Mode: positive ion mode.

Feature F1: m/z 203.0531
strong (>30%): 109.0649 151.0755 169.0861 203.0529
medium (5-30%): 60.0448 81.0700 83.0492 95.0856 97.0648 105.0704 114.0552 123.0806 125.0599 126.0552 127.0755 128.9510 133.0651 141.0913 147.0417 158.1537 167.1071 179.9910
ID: Tentative composition C6H12NaO6+. The call may need more than this one scan. Much of the strong signal is not assigned to this ion. Elutes at 80 s.

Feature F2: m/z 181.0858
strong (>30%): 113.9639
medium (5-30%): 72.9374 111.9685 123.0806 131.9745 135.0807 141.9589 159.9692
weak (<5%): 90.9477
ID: Tentative composition C10H13O3+. Much of the strong signal is not assigned to this ion. Elutes at 83 s.

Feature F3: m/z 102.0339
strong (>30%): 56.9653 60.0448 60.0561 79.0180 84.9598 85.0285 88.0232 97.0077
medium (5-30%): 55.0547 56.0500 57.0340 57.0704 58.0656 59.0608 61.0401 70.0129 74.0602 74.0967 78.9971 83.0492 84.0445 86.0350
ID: Unassigned. Elutes at 83 s.

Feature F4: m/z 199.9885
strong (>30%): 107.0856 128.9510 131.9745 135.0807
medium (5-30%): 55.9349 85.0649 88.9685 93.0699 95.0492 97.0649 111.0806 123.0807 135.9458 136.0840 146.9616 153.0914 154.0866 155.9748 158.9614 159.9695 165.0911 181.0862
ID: Likely iron adduct ion: FeC5H8N2O3+. A better scan would help confirm this. (p = 0.94). Elutes at 85 s.

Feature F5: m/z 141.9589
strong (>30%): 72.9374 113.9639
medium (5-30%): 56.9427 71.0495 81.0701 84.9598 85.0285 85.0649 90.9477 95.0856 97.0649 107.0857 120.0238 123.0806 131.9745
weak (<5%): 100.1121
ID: Likely iron adduct ion: FeC3H4NO2+. (p = 0.97). Elutes at 87 s.

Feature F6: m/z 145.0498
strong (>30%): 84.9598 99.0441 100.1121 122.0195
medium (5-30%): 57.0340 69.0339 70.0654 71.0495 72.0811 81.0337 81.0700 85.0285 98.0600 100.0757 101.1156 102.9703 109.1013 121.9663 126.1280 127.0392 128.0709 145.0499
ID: Neutral losses: H2O to 127.0392, CH2O2 to 99.0441, C2H4O2 to 85.0285, C2H2O3 to 71.0495. Fragments with one fitting formula: 127.0392 C6H7O3+, 99.0441 C5H7O2+, 85.0285 C4H5O2+, 81.0337 C5H5O+, 71.0495 C4H7O+, 69.0339 C4H5O+, 57.0340 C3H5O+. Elutes at 87 s.

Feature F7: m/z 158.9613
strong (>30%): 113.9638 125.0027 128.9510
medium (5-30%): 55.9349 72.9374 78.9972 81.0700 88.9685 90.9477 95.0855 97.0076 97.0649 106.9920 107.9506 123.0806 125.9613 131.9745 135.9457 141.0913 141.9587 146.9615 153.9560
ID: Reads as inorganic or metal-containing ion. (p = 0.80). Elutes at 90 s.

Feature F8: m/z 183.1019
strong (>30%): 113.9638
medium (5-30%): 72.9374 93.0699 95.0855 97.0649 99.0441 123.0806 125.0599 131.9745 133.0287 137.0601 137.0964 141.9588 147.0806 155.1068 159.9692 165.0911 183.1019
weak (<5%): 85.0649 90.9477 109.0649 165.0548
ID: Neutral losses: H2O to 165.0911, C2H4O2 to 123.0806. Likely formula C10H14O3 ([M+H]+, ion C10H15O3+). Much of the strong signal is not assigned to this ion. Elutes at 91 s.

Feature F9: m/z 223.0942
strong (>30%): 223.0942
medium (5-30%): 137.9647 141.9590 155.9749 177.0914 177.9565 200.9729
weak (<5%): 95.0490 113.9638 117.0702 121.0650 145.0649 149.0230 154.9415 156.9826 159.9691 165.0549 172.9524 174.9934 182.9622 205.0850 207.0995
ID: Neutral losses: H2O to 205.0850. Tentative composition C10H16NaO4+. A better scan would help confirm this. Elutes at 94 s.

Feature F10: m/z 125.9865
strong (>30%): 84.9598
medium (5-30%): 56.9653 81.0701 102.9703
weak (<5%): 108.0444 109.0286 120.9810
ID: Likely calcium adduct ion: CaC3H4NO2+. (p = 0.65). Elutes at 96 s.

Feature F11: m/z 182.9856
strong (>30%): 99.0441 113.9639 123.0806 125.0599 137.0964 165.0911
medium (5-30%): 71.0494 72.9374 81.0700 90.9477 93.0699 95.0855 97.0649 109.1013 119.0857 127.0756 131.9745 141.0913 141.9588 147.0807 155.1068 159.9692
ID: Likely iron adduct ion: FeC5H7N2O2+. (p = 0.93). Elutes at 96 s.

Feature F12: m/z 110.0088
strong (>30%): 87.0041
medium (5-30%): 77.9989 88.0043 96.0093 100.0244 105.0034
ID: Likely magnesium adduct ion: MgC3H4NO2+. (p = 0.94). Elutes at 97 s.

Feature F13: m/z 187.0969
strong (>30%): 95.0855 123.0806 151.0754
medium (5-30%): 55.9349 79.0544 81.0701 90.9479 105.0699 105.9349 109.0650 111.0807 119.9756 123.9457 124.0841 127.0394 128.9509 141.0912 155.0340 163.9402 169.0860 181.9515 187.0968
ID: Neutral losses: H2O to 169.0860, 2 H2O to 151.0754, CH2O2 to 141.0912, CH2O2 + H2O to 123.0806. Likely formula C9H14O4 ([M+H]+, ion C9H15O4+). (p = 0.81). Elutes at 99 s.

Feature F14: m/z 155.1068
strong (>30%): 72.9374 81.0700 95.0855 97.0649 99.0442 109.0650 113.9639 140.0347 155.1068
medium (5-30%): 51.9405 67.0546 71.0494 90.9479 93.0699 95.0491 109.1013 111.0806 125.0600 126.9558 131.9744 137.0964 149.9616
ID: Neutral losses: CH2O2 to 109.1013, C2H6O to 109.0650, C4H8 to 99.0442, C2H4O2 to 95.0855. Fragments with one fitting formula: 111.0806 C7H11O+, 109.1013 C8H13+, 109.0650 C7H9O+, 99.0442 C5H7O2+, 97.0649 C6H9O+, 95.0855 C7H11+, 93.0699 C7H9+, 81.0700 C6H9+. Elutes at 100 s.

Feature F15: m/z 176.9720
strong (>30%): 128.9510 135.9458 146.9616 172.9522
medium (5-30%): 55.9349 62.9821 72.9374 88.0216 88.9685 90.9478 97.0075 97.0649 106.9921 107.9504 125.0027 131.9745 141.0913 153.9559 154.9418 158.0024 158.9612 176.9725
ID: Reads as inorganic or metal-containing ion. (p = 0.80). Elutes at 100 s.

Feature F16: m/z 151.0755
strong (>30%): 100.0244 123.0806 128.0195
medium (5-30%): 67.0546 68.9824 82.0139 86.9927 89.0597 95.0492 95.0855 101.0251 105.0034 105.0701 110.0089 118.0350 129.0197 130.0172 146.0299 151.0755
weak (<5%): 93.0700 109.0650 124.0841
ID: Neutral losses: CO to 123.0806, CH2O2 to 105.0701. Ion formula C9H11O2+; adduct and structure open. Much of the strong signal is not assigned to this ion. Elutes at 101 s.

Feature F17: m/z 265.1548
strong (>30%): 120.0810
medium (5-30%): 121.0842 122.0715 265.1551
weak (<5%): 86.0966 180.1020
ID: [M+H]+ of C14H20N2O3; probably Phenylalanylvaline, CC(C)C(NC(=O)C(N)Cc1ccccc1)C(=O)O or a near isomer. Likely class: Carboxylic acids and derivatives. A better scan would help confirm this. (p = 0.75). Elutes at 102 s.
Chance of each structure for C14H20N2O3 [M+H]+: Phenylalanylvaline, CC(C)C(NC(=O)C(N)Cc1ccccc1)C(=O)O, p=75% | not listed, p=25%

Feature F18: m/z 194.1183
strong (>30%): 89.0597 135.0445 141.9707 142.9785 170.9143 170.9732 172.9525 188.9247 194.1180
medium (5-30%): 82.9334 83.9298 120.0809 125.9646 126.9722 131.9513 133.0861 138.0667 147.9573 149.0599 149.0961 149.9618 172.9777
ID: Neutral losses: CH3NO to 149.0961, C2H7N to 149.0599, C3H9N to 135.0445. Tentative composition C11H16NO2+. A better scan would help confirm this. Much of the strong signal is not assigned to this ion. Elutes at 103 s.

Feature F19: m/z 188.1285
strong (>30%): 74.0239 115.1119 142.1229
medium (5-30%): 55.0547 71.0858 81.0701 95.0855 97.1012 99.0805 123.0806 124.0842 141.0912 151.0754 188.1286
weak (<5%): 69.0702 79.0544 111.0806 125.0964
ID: Neutral losses: CH2O2 to 142.1229. [M+H]+ of C9H17NO3, probably 2-amino-4-oxononanoic acid, CCCCCC(=O)CC(N)C(=O)O. (p = 0.70). Elutes at 104 s.
Chance of each structure for C9H17NO3 [M+H]+: 2-amino-4-oxononanoic acid, CCCCCC(=O)CC(N)C(=O)O, p=70% | not listed, p=30%

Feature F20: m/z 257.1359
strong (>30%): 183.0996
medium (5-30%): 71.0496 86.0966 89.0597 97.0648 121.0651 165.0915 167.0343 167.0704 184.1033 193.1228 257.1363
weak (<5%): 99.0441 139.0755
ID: Likely formula C11H22O5 ([M+Na]+, ion C11H22NaO5+). (p = 0.79). Elutes at 105 s.

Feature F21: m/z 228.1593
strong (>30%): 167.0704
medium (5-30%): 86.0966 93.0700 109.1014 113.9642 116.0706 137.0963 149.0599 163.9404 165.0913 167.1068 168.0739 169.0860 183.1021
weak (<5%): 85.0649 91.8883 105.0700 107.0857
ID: Neutral losses: C2H7N to 183.1021. Likely formula C12H18O3 ([M+NH4]+, ion C12H22NO3+). Much of the strong signal is not assigned to this ion. Elutes at 106 s.

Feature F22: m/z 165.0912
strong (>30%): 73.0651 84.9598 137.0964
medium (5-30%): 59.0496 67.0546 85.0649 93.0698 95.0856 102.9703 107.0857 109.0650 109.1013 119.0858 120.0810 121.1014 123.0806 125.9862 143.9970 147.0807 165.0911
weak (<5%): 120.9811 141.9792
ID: Neutral losses: H2O to 147.0807, CO to 137.0964, C2H2O to 123.0806, CH2O2 to 119.0858. Fragments with one fitting formula: 137.0964 C9H13O+, 123.0806 C8H11O+, 120.0810 C8H10N+, 119.0858 C9H11+, 109.1013 C8H13+, 109.0650 C7H9O+, 73.0651 C4H9O+, 59.0496 C3H7O+. Possible markers: 120.0810 (phenylalanine immonium). Elutes at 107 s.
